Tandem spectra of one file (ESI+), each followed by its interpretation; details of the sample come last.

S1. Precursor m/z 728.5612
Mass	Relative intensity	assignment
97.0588	572
109.0981	512
121.0970	475
123.0368	804
135.1140	728
137.0593	475	C8H9O2+
184.0711	9999	C9H12O4+•
197.0748	604
209.0771	831
223.0926	637
237.1090	906
294.3178	512
307.3029	825
337.2744	1597
339.2930	3086	C24H37N+•
392.2927	690
409.2119	480
589.5499	647	C39H73O3+
Annotation: Best ion formula, uncertain: C41H79NO7P+. Likely class: Glycerophospholipids. (p = 0.61). RT = 634 s

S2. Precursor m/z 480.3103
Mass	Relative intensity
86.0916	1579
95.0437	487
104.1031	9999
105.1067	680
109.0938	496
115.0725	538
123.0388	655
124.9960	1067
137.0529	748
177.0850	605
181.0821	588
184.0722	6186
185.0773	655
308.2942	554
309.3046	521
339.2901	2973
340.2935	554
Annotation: The ion is C23H47NO7P+. This scan alone may not settle the call. Some main peaks are unassigned, so the spectrum may be mixed. RT = 477 s

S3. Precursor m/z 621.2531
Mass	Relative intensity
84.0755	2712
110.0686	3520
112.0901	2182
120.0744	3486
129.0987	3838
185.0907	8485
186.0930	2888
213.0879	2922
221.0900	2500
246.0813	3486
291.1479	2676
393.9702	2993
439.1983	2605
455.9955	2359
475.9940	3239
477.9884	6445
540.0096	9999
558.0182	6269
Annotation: Best ion formula, uncertain: C27H37N6O11+. This scan alone may not settle the call. RT = 194 s

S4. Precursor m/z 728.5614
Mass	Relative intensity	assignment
123.0363	718
137.0555	1152
181.0798	520
184.0723	9999	C5H15NO4P+
185.0753	449
193.0835	477
197.0828	501
209.0786	472	C11H13O4+
237.1118	595	C13H17O4+
253.1036	463
307.3033	444
337.2748	1819
338.2798	647
339.2887	2405	C21H39O3+
369.1909	472
385.1889	505	C23H30O3P+
392.2927	619
411.2316	463
Annotation: The ion is C41H79NO7P+. Likely class: Glycerophospholipids. This scan alone may not settle the call. (p = 0.96). RT = 643 s

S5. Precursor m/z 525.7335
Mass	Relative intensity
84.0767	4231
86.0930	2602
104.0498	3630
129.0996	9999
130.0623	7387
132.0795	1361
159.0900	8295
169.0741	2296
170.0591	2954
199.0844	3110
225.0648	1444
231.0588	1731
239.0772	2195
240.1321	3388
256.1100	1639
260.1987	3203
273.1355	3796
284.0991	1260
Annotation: Low-mass fragments fit 104.0498 C7H6N+. RT = 240 s

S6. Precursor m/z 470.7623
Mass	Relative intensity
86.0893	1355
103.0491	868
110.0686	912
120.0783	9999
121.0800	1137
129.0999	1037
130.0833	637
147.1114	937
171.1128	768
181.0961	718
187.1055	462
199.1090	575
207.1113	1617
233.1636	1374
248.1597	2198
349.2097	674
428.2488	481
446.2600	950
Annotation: Low-mass fragments fit 147.1114 C6H15N2O2+, 103.0491 C3H7N2O2+. RT = 247 s

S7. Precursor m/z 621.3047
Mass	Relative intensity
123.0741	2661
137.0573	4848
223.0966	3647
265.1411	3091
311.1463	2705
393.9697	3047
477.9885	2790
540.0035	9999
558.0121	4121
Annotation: Best ion formula, uncertain: C29H50O12P+. This scan alone may not settle the call. Some main peaks are unassigned, so the spectrum may be mixed. RT = 445 s

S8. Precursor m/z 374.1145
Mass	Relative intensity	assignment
99.0500	620
126.0094	2418
154.0414	1103
166.0402	1086
169.0402	516
181.0519	362
182.0381	745	C7H8N3OS+
194.0357	908
209.0488	807	C8H9N4OS+
211.0642	1857
227.0553	620
253.0407	949
255.0546	9999	C9H11N4O3S+
256.0571	1278
257.0567	529
270.0655	2093	C9H12N5O3S+
272.0684	404
356.1059	362
Annotation: Tentatively CC(N)C(NC(=O)C(=NOC(C)(C)C(=O)O)c1csc(N)n1)C(=O)O (C13H19N5O6S, [M+H]+). Likely class: Carboxylic acids and derivatives. (p = 0.67). RT = 95 s.
Candidates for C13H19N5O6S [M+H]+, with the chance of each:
- CC(N)C(NC(=O)C(=NOC(C)(C)C(=O)O)c1csc(N)n1)C(=O)O 67%
- not listed 33%

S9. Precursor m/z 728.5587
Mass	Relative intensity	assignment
123.0382	747
163.1454	428
181.0787	496
184.0723	9999	C5H15NO4P+
193.0840	496	C11H13O3+
209.0808	379
223.0905	440
237.1054	334
255.1204	489
265.2575	349
307.3038	447
308.2979	337
335.1791	383
337.2732	1209	C21H37O3+
338.2825	387
339.2911	1933	C24H37N+•
367.1754	390
369.1848	387
Annotation: The ion is C41H79NO7P+. Likely class: Glycerophospholipids. This scan alone may not settle the call. (p = 0.94). RT = 652 s

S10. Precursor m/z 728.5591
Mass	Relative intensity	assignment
123.0383	529
137.0565	745
181.0812	682
183.0637	406	C9H11O4+
184.0726	9999	C5H15NO4P+
193.0806	484
209.0758	587
223.0944	426	C12H15O4+
237.1109	443	C13H17O4+
251.1255	525	C14H19O4+
255.1216	592
283.1158	422
308.2979	505
337.1597	426
337.2776	1489	C24H35N+•
339.2922	1986	C24H37N+•
340.2925	600
385.1775	443
Annotation: The ion is C41H79NO7P+. Likely class: Glycerophospholipids. This scan alone may not settle the call. (p = 0.96). RT = 638 s

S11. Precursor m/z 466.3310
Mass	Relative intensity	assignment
84.0751	267
98.9807	338
123.0381	245
155.0084	588
223.0950	203
294.3160	9999	C20H40N+
295.3196	2593
296.3249	269
312.3284	2627
313.3316	524
392.2956	534
448.3102	301
466.3303	595	C23H49NO6P+ precursor
Annotation: Tentatively the lipid LPE O-18:1 (C23H48NO6P, [M+H]+). This ion alone may not settle the call. (p = 0.57). RT = 522 s

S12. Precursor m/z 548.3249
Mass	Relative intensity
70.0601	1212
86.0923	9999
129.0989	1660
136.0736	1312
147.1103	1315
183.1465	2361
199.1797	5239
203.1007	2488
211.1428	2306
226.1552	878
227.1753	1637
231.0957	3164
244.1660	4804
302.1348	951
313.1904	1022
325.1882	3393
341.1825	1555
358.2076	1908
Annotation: Best ion formula, uncertain: C27H50NO8S+. This spectrum alone may not be enough to confirm it. Some main peaks are unassigned, so the spectrum may be mixed. RT = 223 s

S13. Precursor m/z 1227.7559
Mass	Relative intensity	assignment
138.0527	1067
168.0633	3071
169.0698	304
186.0745	625	C8H12NO4+
204.0859	2370	C8H14NO5+
264.2675	817	C18H34N+
366.1405	9999
367.1448	1815
502.5051	408
520.5112	1581
521.5143	594
528.1962	385
682.5637	416
683.5683	232
Annotation: Tentatively CCCCCCCCCCCCCC=CC(O)C(COC1OC(CO)C(OC2OC(CO)C(OC3OC(CO)C(O)C(O)C3NC(C)=O)C(OC3OC(CO)C(O)C(O)C3O)C2O)C(O)C1O)NC(=O)CCCCCCCCCCCCCCC or a related isomer (C60H110N2O23, [M+H]+). (p = 0.52). RT = 655 s

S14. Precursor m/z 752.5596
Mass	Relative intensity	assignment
123.0384	1330
124.9952	544
146.9818	762
184.0716	9999	C5H15NO4P+
185.0731	2805
186.0791	1016
223.0906	635
237.1049	732
255.1170	508	C20H15+
349.1653	460
361.2777	737
363.2927	865
389.3066	1082
390.3073	647
392.2933	568
441.2075	490
551.5104	617
573.4924	732
Annotation: C43H79NO7P+; most likely C43H78NO7P as [M+H]+. No structure assigned. Likely class: Glycerophospholipids. (p = 0.80). RT = 652 s

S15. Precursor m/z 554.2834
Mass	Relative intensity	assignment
84.0403	898
86.0912	1969
116.0687	1448
120.0795	1284	C8H10N+
136.0735	1216
143.0788	1062
161.0891	2095
166.0851	2771	C9H12NO2+
171.0719	1390
173.1269	9999	C8H17N2O2+
189.0875	2876	C7H13N2O4+
201.1232	2461	C9H17N2O3+
221.1219	782
267.1332	2780	C13H19N2O4+
270.1474	2191	C17H20NO2+
318.1445	1158	C16H20N3O4+
336.1591	1071
371.1960	772	C21H27N2O4+
Annotation: C25H40N5O9+; most likely C25H39N5O9 as [M+H]+. No structure assigned. (p = 0.87). RT = 223 s.
Candidates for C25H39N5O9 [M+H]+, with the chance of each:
- CC(C)CC(NC(=O)C(N)CO)C(=O)NC(CO)C(=O)NC(C(=O)NC(Cc1ccccc1)C(=O)O)C(C)O (in silico) 7%
- CCC(C)C(NC(=O)C(N)CO)C(=O)NC(CO)C(=O)NC(C(=O)NC(Cc1ccccc1)C(=O)O)C(C)O (in silico) 4%
- not listed 89%

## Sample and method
Sample origin: Homo sapiens
Instrument: maXis
Preparation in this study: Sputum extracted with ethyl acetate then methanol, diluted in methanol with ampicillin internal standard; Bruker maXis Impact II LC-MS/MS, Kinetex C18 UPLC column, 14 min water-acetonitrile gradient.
Sample metadata: material: sputum; clinical group: cystic fibrosis; method: Bruker maXis Impact II, C18 reversed-phase LC-MS/MS; extract: ethyl acetate and methanol
Project: Longitudinal CF Sputum Samples
